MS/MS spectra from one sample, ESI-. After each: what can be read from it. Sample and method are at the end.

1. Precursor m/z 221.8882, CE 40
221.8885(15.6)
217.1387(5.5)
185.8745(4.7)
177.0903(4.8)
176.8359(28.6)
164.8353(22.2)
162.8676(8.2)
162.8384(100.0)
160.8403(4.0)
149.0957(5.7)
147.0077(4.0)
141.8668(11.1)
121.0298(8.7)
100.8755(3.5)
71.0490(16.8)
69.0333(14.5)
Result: Reads as inorganic or metal-containing ion. Estimated probability 0.80. The spectrum may be mixed. It comes off at 371 s.

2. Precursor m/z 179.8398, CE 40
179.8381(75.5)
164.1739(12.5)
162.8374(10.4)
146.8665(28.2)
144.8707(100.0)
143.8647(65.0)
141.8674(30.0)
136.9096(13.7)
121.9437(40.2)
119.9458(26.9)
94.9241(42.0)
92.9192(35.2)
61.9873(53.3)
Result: Reads as inorganic or metal-containing ion. Estimated probability 0.80. It comes off at 371 s.

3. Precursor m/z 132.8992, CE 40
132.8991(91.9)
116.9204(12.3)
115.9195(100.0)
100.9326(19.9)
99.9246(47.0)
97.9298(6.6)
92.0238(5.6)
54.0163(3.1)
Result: Reads as inorganic or metal-containing ion. Estimated probability 0.80. The spectrum may be mixed. It comes off at 371 s.

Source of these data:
Organism: Homo sapiens
Acquired on: Thermo Q Exactive HF-X Orbitrap
Method: negative ion mode
Material: gastric cancer cells
Strain: SNU-668 Erastin-resistant
Genotype: non-targeting control shRNA
This injection: treatment: Control; sample source: NC3
Data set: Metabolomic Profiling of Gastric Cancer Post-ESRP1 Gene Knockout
